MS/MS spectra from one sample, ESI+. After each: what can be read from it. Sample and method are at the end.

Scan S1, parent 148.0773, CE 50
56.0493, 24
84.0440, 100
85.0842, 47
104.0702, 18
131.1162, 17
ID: Small ions: 56.0493 C3H6N+. The spectrum may be mixed. Retention 1090 s.

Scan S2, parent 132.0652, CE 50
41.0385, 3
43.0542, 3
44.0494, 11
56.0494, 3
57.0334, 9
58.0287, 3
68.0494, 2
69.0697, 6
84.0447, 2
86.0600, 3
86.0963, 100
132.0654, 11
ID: Composition C5H10NO3+; not identified further. Much of the strong signal is not assigned to this ion. The spectrum may be mixed. Retention 1090 s.

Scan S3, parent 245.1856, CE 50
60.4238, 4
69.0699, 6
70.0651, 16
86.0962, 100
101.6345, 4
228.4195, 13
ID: Tentatively H-Leu-Ile-OH, CCC(C)C(NC(=O)C(N)CC(C)C)C(=O)O or a related isomer (C12H24N2O3, [M+H]+). Likely class: Carboxylic acids and derivatives. Retention 1090 s.
Fragment ions: 69.0699 C5H9+; 70.0651 C4H8N+; 86.0962 C5H12N+

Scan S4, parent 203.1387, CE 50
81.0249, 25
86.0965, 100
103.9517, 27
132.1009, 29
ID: Likely formula C9H18N2O3 ([M+H]+, ion C9H19N2O3+). Likely class: Carboxylic acids and derivatives. Retention 1091 s.
Structure candidates for C9H18N2O3 [M+H]+, most likely first: Ala-Ile, CCC(C)C(NC(=O)C(C)N)C(=O)O, p=30%; Ala-Leu, CC(C)CC(NC(=O)C(C)N)C(=O)O, p=6%; not listed, p=64%
Fragment ions: 86.0965 C5H12N+; 132.1009 C6H14NO2+ loss of C3H5NO

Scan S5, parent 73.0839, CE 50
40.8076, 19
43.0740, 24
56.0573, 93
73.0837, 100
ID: Composition C4H10N+; not identified further. The selected precursor is its M+1 isotope peak. Retention 1091 s.

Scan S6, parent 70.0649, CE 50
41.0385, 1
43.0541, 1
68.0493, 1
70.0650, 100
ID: Composition C4H8N+; not identified further. Retention 1091 s.
Fragment ions: 41.0385 C3H5+ loss of CH3N; 43.0541 C3H7+ loss of HCN; 70.0650 C4H8N+ (precursor)

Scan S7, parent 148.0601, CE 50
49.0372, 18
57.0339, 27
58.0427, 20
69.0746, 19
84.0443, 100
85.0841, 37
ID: Likely formula C5H9NO4 ([M+H]+, ion C5H10NO4+). The spectrum may be mixed. Retention 1092 s.
Structure candidates for C5H9NO4 [M+H]+, most likely first: CC(C(N)=O)C(O)C(=O)O (in silico), p=12%; 4-Hydroxyglutamate semialdehyde, NC(CC(O)C=O)C(=O)O, p=7%; glutamic acid, NC(CCC(=O)O)C(=O)O, p=7%; not listed, p=74%
Fragment ions: 57.0339 C3H5O+ loss of C2H5NO3; 84.0443 C4H6NO+ loss of CH2O2 + H2O

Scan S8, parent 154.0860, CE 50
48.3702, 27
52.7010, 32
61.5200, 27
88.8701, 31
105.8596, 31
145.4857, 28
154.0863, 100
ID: Composition C8H12NO2+; not identified further. This scan alone may not settle the call. Much of the strong signal is not assigned to this ion. Retention 1093 s.

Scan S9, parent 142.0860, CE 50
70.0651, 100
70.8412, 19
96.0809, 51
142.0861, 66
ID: Composition C7H12NO2+; not identified further. Retention 1093 s.
Structure candidates for C7H11NO2 [M+H]+, most likely first: CC1OC(=O)C2CCCN12, p=18%; not listed, p=82%
Fragment ions: 70.0651 C4H8N+ loss of C3H4O2; 96.0809 C6H10N+ loss of CH2O2; 142.0861 C7H12NO2+ (precursor)

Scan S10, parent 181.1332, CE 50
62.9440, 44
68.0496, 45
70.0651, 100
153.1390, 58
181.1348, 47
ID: Likely formula C10H16N2O ([M+H]+, ion C10H17N2O+). The spectrum may be mixed. Retention 1093 s.
Structure candidates for C10H16N2O [M+H]+, most likely first: 6,9-diazatricyclo[7.3.0.02,6]dodecan-7-one, O=C1CN2CCCC2C2CCCN12, p=8%; C=C1C(CC)NC(=O)C2CCCN12, p=8%; not listed, p=84%
Fragment ions: 68.0496 C4H6N+; 70.0651 C4H8N+; 153.1390 C9H17N2+ loss of CO; 181.1348 C10H17N2O+ (precursor)

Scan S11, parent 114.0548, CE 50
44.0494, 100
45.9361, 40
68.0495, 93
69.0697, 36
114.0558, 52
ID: Likely formula C5H7NO2 ([M+H]+, ion C5H8NO2+). Likely class: Carboxylic acids and derivatives. The spectrum may be mixed. Retention 1093 s.
Structure candidates for C5H7NO2 [M+H]+, most likely first: 1-Pyrroline-5-carboxylic acid, O=C(O)C1CCC=N1, p=28%; 2,5-Dihydro-1H-pyrrole-2-carboxylic acid, O=C(O)C1C=CCN1, p=3%; not listed, p=69%
Fragment ions: 44.0494 C2H6N+ loss of C3H2O2; 68.0495 C4H6N+ loss of CH2O2; 114.0558 C5H8NO2+ (precursor)

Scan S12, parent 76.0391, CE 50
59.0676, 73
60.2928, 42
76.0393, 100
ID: Tentative composition C2H6NO2+. This scan alone may not settle the call. Retention 1093 s.

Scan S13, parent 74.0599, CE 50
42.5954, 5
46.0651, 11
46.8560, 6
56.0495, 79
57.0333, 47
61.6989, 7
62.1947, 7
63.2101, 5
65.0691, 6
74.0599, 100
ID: Likely formula C3H7NO ([M+H]+, ion C3H8NO+). Retention 1093 s.
Structure candidates for C3H7NO [M+H]+, most likely first: Aminoacetone, CC(=O)CN, p=39%; Propanamide, CCC(N)=O, p=9%; 2-aminoprop-2-en-1-ol, C=C(N)CO, p=3%; not listed, p=49%
Fragment ions: 46.0651 C2H8N+ loss of CO; 56.0495 C3H6N+ loss of H2O; 57.0333 C3H5O+ loss of NH3; 74.0599 C3H8NO+ (precursor)

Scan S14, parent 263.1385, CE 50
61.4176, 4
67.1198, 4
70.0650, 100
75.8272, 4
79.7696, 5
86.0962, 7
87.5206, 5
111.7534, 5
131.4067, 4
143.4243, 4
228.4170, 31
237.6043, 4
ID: Likely formula C14H18N2O3 ([M+H]+, ion C14H19N2O3+). Retention 1094 s.
Structure candidates for C14H18N2O3 [M+H]+, most likely first: Prolylyphenylalanine, O=C(O)C(Cc1ccccc1)NC(=O)C1CCCN1, p=30%; not listed, p=70%
Fragment ions: 70.0650 C4H8N+; 86.0962 C5H12N+

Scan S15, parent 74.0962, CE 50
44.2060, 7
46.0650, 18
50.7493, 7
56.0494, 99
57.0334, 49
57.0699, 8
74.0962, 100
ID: Likely formula C4H11N ([M+H]+, ion C4H12N+). The spectrum may be mixed. Retention 1094 s.

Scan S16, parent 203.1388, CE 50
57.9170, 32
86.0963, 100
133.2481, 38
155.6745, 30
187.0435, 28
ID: Composition C9H19N2O3+; not identified further. Much of the strong signal is not assigned to this ion. Retention 1095 s.

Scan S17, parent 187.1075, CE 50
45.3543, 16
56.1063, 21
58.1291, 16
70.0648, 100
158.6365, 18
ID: Likely formula C8H14N2O3 ([M+H]+, ion C8H15N2O3+). This scan alone may not settle the call. Retention 1095 s.
Structure candidates for C8H14N2O3 [M+H]+, most likely first: Alanyl-proline, CC(N)C(=O)N1CCCC1C(=O)O, p=10%; Methyl prolylglycinate, COC(=O)CNC(=O)C1CCCN1, p=5%; not listed, p=85%
Fragment ions: 70.0648 C4H8N+

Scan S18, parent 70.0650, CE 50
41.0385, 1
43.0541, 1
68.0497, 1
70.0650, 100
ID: Composition C4H8N+; not identified further. Retention 1096 s.
Fragment ions: 41.0385 C3H5+ loss of CH3N; 43.0541 C3H7+ loss of HCN; 70.0650 C4H8N+ (precursor)

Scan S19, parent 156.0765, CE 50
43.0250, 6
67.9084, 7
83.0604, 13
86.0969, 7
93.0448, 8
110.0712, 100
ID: [M+H]+ of C6H9N3O2, probably histidine, NC(Cc1c[nH]cn1)C(=O)O. Likely class: Carboxylic acids and derivatives. Retention 1096 s.
Structure candidates for C6H9N3O2 [M+H]+, most likely first: histidine, NC(Cc1c[nH]cn1)C(=O)O, p=88%; not listed, p=12%
Fragment ions: 83.0604 C4H7N2+ from *Cc1c[nH]cn1; 93.0448 C5H5N2+ loss of CH5NO2; 110.0712 C5H8N3+ histidine immonium

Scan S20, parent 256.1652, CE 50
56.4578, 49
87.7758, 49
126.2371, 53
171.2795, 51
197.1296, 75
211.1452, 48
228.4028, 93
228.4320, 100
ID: Tentative composition C12H22N3O3+. This scan alone may not settle the call. Much of the strong signal is not assigned to this ion. Retention 1096 s.

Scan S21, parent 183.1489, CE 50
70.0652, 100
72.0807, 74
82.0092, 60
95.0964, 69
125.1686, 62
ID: Likely formula C10H18N2O ([M+H]+, ion C10H19N2O+). Much of the strong signal is not assigned to this ion. The spectrum may be mixed. Retention 1096 s.

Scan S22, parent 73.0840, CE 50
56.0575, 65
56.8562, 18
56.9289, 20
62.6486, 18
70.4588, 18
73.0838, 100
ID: Composition C4H10N+; not identified further. The selected precursor is its M+1 isotope peak. Retention 1096 s.

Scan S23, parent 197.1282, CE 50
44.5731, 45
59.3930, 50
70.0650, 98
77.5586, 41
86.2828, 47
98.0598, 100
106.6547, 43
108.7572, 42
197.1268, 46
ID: Composition C10H17N2O2+; not identified further. This scan alone may not settle the call. Much of the strong signal is not assigned to this ion. Retention 1097 s.

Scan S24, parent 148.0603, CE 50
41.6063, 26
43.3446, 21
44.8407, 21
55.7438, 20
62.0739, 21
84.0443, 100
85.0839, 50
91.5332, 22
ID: Likely formula C5H9NO4 ([M+H]+, ion C5H10NO4+). Much of the strong signal is not assigned to this ion. The spectrum may be mixed. Retention 1097 s.

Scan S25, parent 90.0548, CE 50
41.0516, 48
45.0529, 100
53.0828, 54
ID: Tentative composition C3H8NO2+. Much of the strong signal is not assigned to this ion. Retention 1097 s.

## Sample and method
Species: Escherichia coli
Mass spectrometer: Thermo Orbitrap Exploris 240
Treatment: untreated growth control
Time: 4 h
Material: culture supernatant
Strain: clinical isolate
Study: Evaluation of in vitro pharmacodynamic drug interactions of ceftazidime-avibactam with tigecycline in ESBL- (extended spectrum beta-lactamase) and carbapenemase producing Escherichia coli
